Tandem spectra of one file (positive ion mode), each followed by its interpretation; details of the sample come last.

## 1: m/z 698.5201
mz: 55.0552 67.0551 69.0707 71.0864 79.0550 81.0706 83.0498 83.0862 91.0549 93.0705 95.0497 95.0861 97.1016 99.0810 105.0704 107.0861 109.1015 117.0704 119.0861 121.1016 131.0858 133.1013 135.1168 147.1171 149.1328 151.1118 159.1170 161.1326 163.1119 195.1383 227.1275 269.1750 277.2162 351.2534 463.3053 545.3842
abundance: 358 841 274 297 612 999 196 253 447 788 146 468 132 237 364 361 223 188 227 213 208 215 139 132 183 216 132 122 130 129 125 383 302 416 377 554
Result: Small ions: 163.1119 C11H15O+, 161.1326 C12H17+, 159.1170 C12H15+, 151.1118 C10H15O+, 149.1328 C11H17+, 147.1171 C11H15+, 135.1168 C10H15+, 133.1013 C10H13+, 131.0858 C10H11+, 121.1016 C9H13+, 119.0861 C9H11+, 117.0704 C9H9+, 109.1015 C8H13+, 107.0861 C8H11+, 105.0704 C8H9+, 99.0810 C6H11O+, 97.1016 C7H13+, 95.0861 C7H11+, 95.0497 C6H7O+, 93.0705 C7H9+, 91.0549 C7H7+, 83.0862 C6H11+, 83.0498 C5H7O+, 81.0706 C6H9+, 79.0550 C6H7+. Collision energy 27.5.

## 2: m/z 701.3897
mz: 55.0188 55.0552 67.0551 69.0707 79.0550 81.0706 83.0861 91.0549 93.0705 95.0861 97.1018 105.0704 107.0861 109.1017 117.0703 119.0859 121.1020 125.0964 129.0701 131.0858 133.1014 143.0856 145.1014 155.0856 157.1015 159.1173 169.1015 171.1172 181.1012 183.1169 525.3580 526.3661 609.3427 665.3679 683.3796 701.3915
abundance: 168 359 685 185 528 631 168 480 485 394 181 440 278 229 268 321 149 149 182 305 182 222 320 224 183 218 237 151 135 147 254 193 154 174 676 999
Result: Losses from the precursor: H2O to 683.3796, 2 H2O to 665.3679, C6H8O6 to 525.3580. Small ions: 171.1172 C13H15+, 169.1015 C13H13+, 159.1173 C12H15+, 157.1015 C12H13+, 155.0856 C12H11+, 145.1014 C11H13+, 143.0856 C11H11+, 133.1014 C10H13+, 131.0858 C10H11+, 129.0701 C10H9+, 125.0964 C8H13O+, 121.1020 C9H13+, 119.0859 C9H11+, 117.0703 C9H9+, 109.1017 C8H13+, 107.0861 C8H11+, 105.0704 C8H9+, 97.1018 C7H13+, 95.0861 C7H11+, 93.0705 C7H9+, 91.0549 C7H7+, 83.0861 C6H11+, 81.0706 C6H9+, 79.0550 C6H7+. Collision energy 27.5.

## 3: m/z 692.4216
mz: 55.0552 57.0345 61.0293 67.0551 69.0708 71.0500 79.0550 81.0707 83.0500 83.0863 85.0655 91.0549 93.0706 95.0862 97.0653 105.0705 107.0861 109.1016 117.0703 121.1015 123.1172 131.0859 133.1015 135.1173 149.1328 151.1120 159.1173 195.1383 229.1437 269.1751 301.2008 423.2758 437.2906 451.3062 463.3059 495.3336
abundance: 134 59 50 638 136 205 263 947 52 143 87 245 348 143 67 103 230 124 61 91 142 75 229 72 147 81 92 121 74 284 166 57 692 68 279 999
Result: Tentative composition C34H62NO13+. Confidence 0.63. Collision energy 27.5.
Assigned peaks: 495.3336: C28H47O7+ | 451.3062: C26H43O6+ | 437.2906: C25H41O6+ | 423.2758: C24H39O6+ | 301.2008: C16H29O5+ | 269.1751: C15H25O4+ | 229.1437: C12H21O4+ | 195.1383: C12H19O2+ | 159.1173: C12H15+ | 151.1120: C10H15O+ | 149.1328: C11H17+ | 135.1173: C10H15+ | 133.1015: C10H13+ | 131.0859: C10H11+ | 123.1172: C9H15+ | 121.1015: C9H13+ | 117.0703: C9H9+ | 109.1016: C8H13+ | 107.0861: C8H11+ | 105.0705: C8H9+ | 97.0653: C6H9O+ | 95.0862: C7H11+ | 93.0706: C7H9+ | 91.0549: C7H7+ | 85.0655: C5H9O+ | 83.0863: C6H11+ | 83.0500: C5H7O+ | 81.0707: C6H9+ | 79.0550: C6H7+ | 71.0500: C4H7O+ | 69.0708: C5H9+ | 67.0551: C5H7+ | 61.0293: C2H5O2+ | 57.0345: C3H5O+ | 55.0552: C4H7+

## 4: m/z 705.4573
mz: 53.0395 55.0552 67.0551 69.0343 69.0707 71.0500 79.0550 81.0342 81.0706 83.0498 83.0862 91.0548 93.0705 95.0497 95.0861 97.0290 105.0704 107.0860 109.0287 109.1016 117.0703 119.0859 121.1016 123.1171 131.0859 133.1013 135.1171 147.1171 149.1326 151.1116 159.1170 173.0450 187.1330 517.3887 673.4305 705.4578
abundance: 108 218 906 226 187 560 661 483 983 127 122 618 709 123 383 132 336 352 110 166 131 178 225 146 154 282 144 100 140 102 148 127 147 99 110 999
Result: Losses from the precursor: CH4O to 673.4305. Small ions: 173.0450 C7H9O5+, 159.1170 C12H15+, 149.1326 C11H17+, 147.1171 C11H15+, 135.1171 C10H15+, 133.1013 C10H13+, 131.0859 C10H11+, 123.1171 C9H15+, 121.1016 C9H13+, 119.0859 C9H11+, 117.0703 C9H9+, 109.1016 C8H13+, 109.0287 C6H5O2+, 107.0860 C8H11+, 105.0704 C8H9+, 97.0290 C5H5O2+, 95.0861 C7H11+, 95.0497 C6H7O+, 93.0705 C7H9+, 91.0548 C7H7+, 83.0862 C6H11+, 83.0498 C5H7O+, 81.0706 C6H9+, 81.0342 C5H5O+, 79.0550 C6H7+, 71.0500 C4H7O+, 69.0343 C4H5O+. Collision energy 27.5.

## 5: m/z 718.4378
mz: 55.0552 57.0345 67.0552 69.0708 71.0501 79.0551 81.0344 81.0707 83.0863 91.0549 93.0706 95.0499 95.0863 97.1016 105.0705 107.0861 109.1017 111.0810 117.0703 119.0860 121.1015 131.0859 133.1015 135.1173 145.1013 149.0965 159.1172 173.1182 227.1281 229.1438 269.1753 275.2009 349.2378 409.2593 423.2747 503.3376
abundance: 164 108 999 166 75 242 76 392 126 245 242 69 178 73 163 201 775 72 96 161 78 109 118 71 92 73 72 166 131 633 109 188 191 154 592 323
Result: C36H64NO13+; most likely C36H60O13 as [M+NH4]+. No structure assigned. Confidence 0.77. Collision energy 27.5.
Assigned peaks: 423.2747: C24H39O6+ | 409.2593: C23H37O6+ | 349.2378: C21H33O4+ | 275.2009: C18H27O2+ | 269.1753: C15H25O4+ | 229.1438: C12H21O4+ | 227.1281: C12H19O4+ | 173.1182: C9H17O3+ | 159.1172: C12H15+ | 149.0965: C10H13O+ | 145.1013: C11H13+ | 135.1173: C10H15+ | 133.1015: C10H13+ | 131.0859: C10H11+ | 121.1015: C9H13+ | 119.0860: C9H11+ | 117.0703: C9H9+ | 111.0810: C7H11O+ | 109.1017: C8H13+ | 107.0861: C8H11+ | 105.0705: C8H9+ | 97.1016: C7H13+ | 95.0863: C7H11+ | 95.0499: C6H7O+ | 93.0706: C7H9+ | 91.0549: C7H7+ | 83.0863: C6H11+ | 81.0707: C6H9+ | 81.0344: C5H5O+ | 79.0551: C6H7+ | 71.0501: C4H7O+ | 69.0708: C5H9+ | 67.0552: C5H7+ | 57.0345: C3H5O+ | 55.0552: C4H7+

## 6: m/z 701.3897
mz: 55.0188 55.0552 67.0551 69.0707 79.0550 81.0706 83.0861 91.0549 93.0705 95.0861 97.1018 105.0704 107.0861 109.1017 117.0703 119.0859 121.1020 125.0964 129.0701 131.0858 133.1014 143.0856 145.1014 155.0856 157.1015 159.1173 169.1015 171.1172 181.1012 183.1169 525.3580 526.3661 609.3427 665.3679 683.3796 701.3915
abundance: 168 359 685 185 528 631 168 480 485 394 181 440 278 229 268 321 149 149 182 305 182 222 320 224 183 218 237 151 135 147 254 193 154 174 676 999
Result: Losses from the precursor: H2O to 683.3796, 2 H2O to 665.3679, C6H8O6 to 525.3580. Small ions: 171.1172 C13H15+, 169.1015 C13H13+, 159.1173 C12H15+, 157.1015 C12H13+, 155.0856 C12H11+, 145.1014 C11H13+, 143.0856 C11H11+, 133.1014 C10H13+, 131.0858 C10H11+, 129.0701 C10H9+, 125.0964 C8H13O+, 121.1020 C9H13+, 119.0859 C9H11+, 117.0703 C9H9+, 109.1017 C8H13+, 107.0861 C8H11+, 105.0704 C8H9+, 97.1018 C7H13+, 95.0861 C7H11+, 93.0705 C7H9+, 91.0549 C7H7+, 83.0861 C6H11+, 81.0706 C6H9+, 79.0550 C6H7+. Collision energy 27.5.

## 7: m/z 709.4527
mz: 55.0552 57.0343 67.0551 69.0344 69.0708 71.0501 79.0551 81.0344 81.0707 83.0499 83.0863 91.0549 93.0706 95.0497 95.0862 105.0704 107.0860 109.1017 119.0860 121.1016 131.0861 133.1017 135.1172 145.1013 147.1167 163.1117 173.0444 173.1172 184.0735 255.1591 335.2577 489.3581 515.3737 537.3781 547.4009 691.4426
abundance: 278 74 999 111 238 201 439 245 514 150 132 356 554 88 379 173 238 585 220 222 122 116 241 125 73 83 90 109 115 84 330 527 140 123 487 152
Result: Tentative composition C39H65O11+. Confidence 0.63. Collision energy 27.5.
Assigned peaks: 691.4426: C39H63O10+ (H2O lost) | 547.4009: C33H55O6+ | 537.3781: C31H53O7+ | 515.3737: C32H51O5+ | 489.3581: C30H49O5+ | 335.2577: C21H35O3+ | 255.1591: C14H23O4+ | 184.0735: C9H12O4+• | 173.1172: C9H17O3+ | 173.0444: C7H9O5+ | 163.1117: C11H15O+ | 147.1167: C11H15+ | 145.1013: C11H13+ | 135.1172: C10H15+ | 133.1017: C10H13+ | 131.0861: C10H11+ | 121.1016: C9H13+ | 119.0860: C9H11+ | 109.1017: C8H13+ | 107.0860: C8H11+ | 105.0704: C8H9+ | 95.0862: C7H11+ | 95.0497: C6H7O+ | 93.0706: C7H9+ | 91.0549: C7H7+ | 83.0863: C6H11+ | 83.0499: C5H7O+ | 81.0707: C6H9+ | 81.0344: C5H5O+ | 79.0551: C6H7+ | 71.0501: C4H7O+ | 69.0708: C5H9+ | 69.0344: C4H5O+ | 67.0551: C5H7+ | 57.0343: C3H5O+ | 55.0552: C4H7+

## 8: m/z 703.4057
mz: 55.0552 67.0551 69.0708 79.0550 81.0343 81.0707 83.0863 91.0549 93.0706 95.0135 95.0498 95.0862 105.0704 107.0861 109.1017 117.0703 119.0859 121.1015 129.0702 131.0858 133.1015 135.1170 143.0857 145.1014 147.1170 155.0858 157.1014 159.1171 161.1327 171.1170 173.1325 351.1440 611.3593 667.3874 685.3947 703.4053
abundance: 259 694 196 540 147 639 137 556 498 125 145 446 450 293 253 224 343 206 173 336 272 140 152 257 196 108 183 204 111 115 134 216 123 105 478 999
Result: Losses from the precursor: H2O to 685.3947, 2 H2O to 667.3874. Small ions: 173.1325 C13H17+, 171.1170 C13H15+, 161.1327 C12H17+, 159.1171 C12H15+, 157.1014 C12H13+, 155.0858 C12H11+, 147.1170 C11H15+, 145.1014 C11H13+, 143.0857 C11H11+, 135.1170 C10H15+, 133.1015 C10H13+, 131.0858 C10H11+, 129.0702 C10H9+, 121.1015 C9H13+, 119.0859 C9H11+, 117.0703 C9H9+, 109.1017 C8H13+, 107.0861 C8H11+, 105.0704 C8H9+, 95.0862 C7H11+, 95.0498 C6H7O+, 95.0135 C5H3O2+, 93.0706 C7H9+, 91.0549 C7H7+, 83.0863 C6H11+, 81.0707 C6H9+, 81.0343 C5H5O+, 79.0550 C6H7+. Collision energy 27.5.

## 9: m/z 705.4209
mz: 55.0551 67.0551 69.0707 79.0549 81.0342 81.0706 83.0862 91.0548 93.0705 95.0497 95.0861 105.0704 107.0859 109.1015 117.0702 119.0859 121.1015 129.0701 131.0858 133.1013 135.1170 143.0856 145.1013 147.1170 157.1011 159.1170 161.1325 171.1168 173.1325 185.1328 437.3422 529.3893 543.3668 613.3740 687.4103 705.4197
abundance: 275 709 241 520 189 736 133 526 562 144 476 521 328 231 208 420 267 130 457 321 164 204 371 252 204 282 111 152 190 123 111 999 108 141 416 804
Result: Tentative composition C39H61O11+. Confidence 0.81. Collision energy 27.5.
Assigned peaks: 705.4197: precursor | 687.4103: C39H59O10+ (H2O lost) | 613.3740: C36H53O8+ (C3H8O3 lost) | 543.3668: C33H51O6+ | 529.3893: C33H53O5+ | 437.3422: C30H45O2+ | 185.1328: C14H17+ | 173.1325: C13H17+ | 171.1168: C13H15+ | 161.1325: C12H17+ | 159.1170: C12H15+ | 157.1011: C12H13+ | 147.1170: C11H15+ | 145.1013: C11H13+ | 143.0856: C11H11+ | 135.1170: C10H15+ | 133.1013: C10H13+ | 131.0858: C10H11+ | 129.0701: C10H9+ | 121.1015: C9H13+ | 119.0859: C9H11+ | 117.0702: C9H9+ | 109.1015: C8H13+ | 107.0859: C8H11+ | 105.0704: C8H9+ | 95.0861: C7H11+ | 95.0497: C6H7O+ | 93.0705: C7H9+ | 91.0548: C7H7+ | 83.0862: C6H11+ | 81.0706: C6H9+ | 81.0342: C5H5O+ | 79.0549: C6H7+ | 69.0707: C5H9+ | 67.0551: C5H7+ | 55.0551: C4H7+

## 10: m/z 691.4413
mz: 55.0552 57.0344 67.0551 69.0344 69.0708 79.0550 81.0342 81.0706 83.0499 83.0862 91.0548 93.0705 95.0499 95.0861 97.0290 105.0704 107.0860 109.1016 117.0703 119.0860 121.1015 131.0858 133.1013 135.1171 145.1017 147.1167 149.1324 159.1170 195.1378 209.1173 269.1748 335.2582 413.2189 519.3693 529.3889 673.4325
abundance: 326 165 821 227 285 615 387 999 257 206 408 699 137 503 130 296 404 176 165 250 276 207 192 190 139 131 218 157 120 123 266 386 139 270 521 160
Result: Tentative composition C39H63O10+. Confidence 0.56. Collision energy 27.5.
Assigned peaks: 673.4325: C39H61O9+ (H2O lost) | 529.3889: C33H53O5+ | 519.3693: C31H51O6+ | 413.2189: C21H33O8+ | 335.2582: C21H35O3+ | 269.1748: C15H25O4+ | 209.1173: C12H17O3+ | 195.1378: C12H19O2+ | 159.1170: C12H15+ | 149.1324: C11H17+ | 147.1167: C11H15+ | 145.1017: C11H13+ | 135.1171: C10H15+ | 133.1013: C10H13+ | 131.0858: C10H11+ | 121.1015: C9H13+ | 119.0860: C9H11+ | 117.0703: C9H9+ | 109.1016: C8H13+ | 107.0860: C8H11+ | 105.0704: C8H9+ | 97.0290: C5H5O2+ | 95.0861: C7H11+ | 95.0499: C6H7O+ | 93.0705: C7H9+ | 91.0548: C7H7+ | 83.0862: C6H11+ | 83.0499: C5H7O+ | 81.0706: C6H9+ | 81.0342: C5H5O+ | 79.0550: C6H7+ | 69.0708: C5H9+ | 69.0344: C4H5O+ | 67.0551: C5H7+ | 57.0344: C3H5O+ | 55.0552: C4H7+

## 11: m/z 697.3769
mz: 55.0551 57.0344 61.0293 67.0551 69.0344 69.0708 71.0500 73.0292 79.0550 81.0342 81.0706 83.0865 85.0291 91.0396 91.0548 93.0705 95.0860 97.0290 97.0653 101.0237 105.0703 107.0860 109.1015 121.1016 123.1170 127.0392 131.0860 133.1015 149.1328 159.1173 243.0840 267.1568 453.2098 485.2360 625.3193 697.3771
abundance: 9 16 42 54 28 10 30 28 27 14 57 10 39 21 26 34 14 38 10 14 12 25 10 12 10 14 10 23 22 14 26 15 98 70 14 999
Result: Tentative composition C34H58NaO13+. Confidence 0.56. Collision energy 27.5.
Assigned peaks: 697.3771: precursor | 625.3193: C30H50NaO12+ (C4H8O lost) | 485.2360: C22H38NaO10+ | 453.2098: C21H34NaO9+ | 267.1568: C13H24NaO4+ | 243.0840: C9H16NaO6+ | 159.1173: C12H15+ | 149.1328: C11H17+ | 133.1015: C10H13+ | 131.0860: C10H11+ | 127.0392: C6H7O3+ | 123.1170: C9H15+ | 121.1016: C9H13+ | 109.1015: C8H13+ | 107.0860: C8H11+ | 105.0703: C8H9+ | 101.0237: C4H5O3+ | 97.0653: C6H9O+ | 97.0290: C5H5O2+ | 95.0860: C7H11+ | 93.0705: C7H9+ | 91.0548: C7H7+ | 91.0396: C3H7O3+ | 85.0291: C4H5O2+ | 83.0865: C6H11+ | 81.0706: C6H9+ | 81.0342: C5H5O+ | 79.0550: C6H7+ | 73.0292: C3H5O2+ | 71.0500: C4H7O+ | 69.0708: C5H9+ | 69.0344: C4H5O+ | 67.0551: C5H7+ | 61.0293: C2H5O2+ | 57.0344: C3H5O+ | 55.0551: C4H7+

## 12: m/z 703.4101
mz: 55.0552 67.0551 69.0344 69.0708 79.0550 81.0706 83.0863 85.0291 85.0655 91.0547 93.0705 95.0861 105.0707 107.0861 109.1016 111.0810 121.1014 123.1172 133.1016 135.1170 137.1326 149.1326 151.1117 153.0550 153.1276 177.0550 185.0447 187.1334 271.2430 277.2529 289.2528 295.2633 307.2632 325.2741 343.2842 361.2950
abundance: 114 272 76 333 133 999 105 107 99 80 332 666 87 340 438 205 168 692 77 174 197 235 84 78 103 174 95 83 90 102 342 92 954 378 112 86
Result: Small ions: 153.1276 C10H17O+, 153.0550 C8H9O3+, 149.1326 C11H17+, 137.1326 C10H17+, 135.1170 C10H15+, 133.1016 C10H13+, 123.1172 C9H15+, 121.1014 C9H13+, 111.0810 C7H11O+, 109.1016 C8H13+, 107.0861 C8H11+, 105.0707 C8H9+, 95.0861 C7H11+, 93.0705 C7H9+, 91.0547 C7H7+, 85.0655 C5H9O+, 85.0291 C4H5O2+, 83.0863 C6H11+, 81.0706 C6H9+, 79.0550 C6H7+. Candidate ion formulas, none certain: C32H63O16+, score 0.25. Collision energy 27.5.

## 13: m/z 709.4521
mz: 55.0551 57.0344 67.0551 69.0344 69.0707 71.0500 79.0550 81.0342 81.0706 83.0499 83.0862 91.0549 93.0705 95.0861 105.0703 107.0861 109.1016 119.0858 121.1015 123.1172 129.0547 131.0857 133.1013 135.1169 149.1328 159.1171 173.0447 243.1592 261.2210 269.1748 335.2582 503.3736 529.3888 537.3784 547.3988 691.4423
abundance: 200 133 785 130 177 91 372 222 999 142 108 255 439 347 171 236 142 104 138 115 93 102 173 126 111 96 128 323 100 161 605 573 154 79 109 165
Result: Tentative composition C39H65O11+. Confidence 0.63. Collision energy 27.5.
Assigned peaks: 691.4423: C39H63O10+ (H2O lost) | 547.3988: C33H55O6+ | 537.3784: C31H53O7+ | 529.3888: C33H53O5+ | 503.3736: C31H51O5+ | 335.2582: C21H35O3+ | 269.1748: C15H25O4+ | 261.2210: C18H29O+ | 243.1592: C13H23O4+ | 173.0447: C7H9O5+ | 159.1171: C12H15+ | 149.1328: C11H17+ | 135.1169: C10H15+ | 133.1013: C10H13+ | 131.0857: C10H11+ | 129.0547: C6H9O3+ | 123.1172: C9H15+ | 121.1015: C9H13+ | 119.0858: C9H11+ | 109.1016: C8H13+ | 107.0861: C8H11+ | 105.0703: C8H9+ | 95.0861: C7H11+ | 93.0705: C7H9+ | 91.0549: C7H7+ | 83.0862: C6H11+ | 83.0499: C5H7O+ | 81.0706: C6H9+ | 81.0342: C5H5O+ | 79.0550: C6H7+ | 71.0500: C4H7O+ | 69.0707: C5H9+ | 69.0344: C4H5O+ | 67.0551: C5H7+ | 57.0344: C3H5O+ | 55.0551: C4H7+

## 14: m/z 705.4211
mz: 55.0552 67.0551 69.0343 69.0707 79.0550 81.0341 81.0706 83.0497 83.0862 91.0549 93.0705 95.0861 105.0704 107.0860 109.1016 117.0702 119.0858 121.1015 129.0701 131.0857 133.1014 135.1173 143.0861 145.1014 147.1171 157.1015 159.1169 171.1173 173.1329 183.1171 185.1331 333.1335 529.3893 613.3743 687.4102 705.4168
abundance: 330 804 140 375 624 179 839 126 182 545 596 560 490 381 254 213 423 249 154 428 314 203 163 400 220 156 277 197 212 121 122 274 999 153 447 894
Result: Losses from the precursor: H2O to 687.4102, C6H8O6 to 529.3893. Small ions: 173.1329 C13H17+, 171.1173 C13H15+, 159.1169 C12H15+, 157.1015 C12H13+, 147.1171 C11H15+, 145.1014 C11H13+, 143.0861 C11H11+, 135.1173 C10H15+, 133.1014 C10H13+, 131.0857 C10H11+, 129.0701 C10H9+, 121.1015 C9H13+, 119.0858 C9H11+, 117.0702 C9H9+, 109.1016 C8H13+, 107.0860 C8H11+, 105.0704 C8H9+, 95.0861 C7H11+, 93.0705 C7H9+, 91.0549 C7H7+, 83.0862 C6H11+, 83.0497 C5H7O+, 81.0706 C6H9+, 81.0341 C5H5O+, 79.0550 C6H7+, 69.0343 C4H5O+. Collision energy 27.5.

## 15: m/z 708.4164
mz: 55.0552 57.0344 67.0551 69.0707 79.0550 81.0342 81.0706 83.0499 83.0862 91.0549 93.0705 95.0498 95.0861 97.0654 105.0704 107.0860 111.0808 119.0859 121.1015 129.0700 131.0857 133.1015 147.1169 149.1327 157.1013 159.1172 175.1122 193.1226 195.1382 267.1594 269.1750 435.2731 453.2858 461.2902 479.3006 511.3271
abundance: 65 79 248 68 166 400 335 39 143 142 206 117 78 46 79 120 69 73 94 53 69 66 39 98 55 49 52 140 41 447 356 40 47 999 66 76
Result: Tentative composition C34H62NO14+. Confidence 0.77. Collision energy 27.5.
Assigned peaks: 511.3271: C28H47O8+ | 453.2858: C25H41O7+ | 269.1750: C15H25O4+ | 267.1594: C15H23O4+ | 195.1382: C12H19O2+ | 193.1226: C12H17O2+ | 175.1122: C12H15O+ | 159.1172: C12H15+ | 157.1013: C12H13+ | 149.1327: C11H17+ | 133.1015: C10H13+ | 131.0857: C10H11+ | 129.0700: C10H9+ | 121.1015: C9H13+ | 119.0859: C9H11+ | 111.0808: C7H11O+ | 107.0860: C8H11+ | 105.0704: C8H9+ | 97.0654: C6H9O+ | 95.0861: C7H11+ | 95.0498: C6H7O+ | 93.0705: C7H9+ | 91.0549: C7H7+ | 83.0862: C6H11+ | 81.0706: C6H9+ | 81.0342: C5H5O+ | 79.0550: C6H7+ | 69.0707: C5H9+ | 67.0551: C5H7+ | 57.0344: C3H5O+ | 55.0552: C4H7+

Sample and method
Source given for the study: Pleuropterus multiflorus
MS platform: Q Exactive
Dataset: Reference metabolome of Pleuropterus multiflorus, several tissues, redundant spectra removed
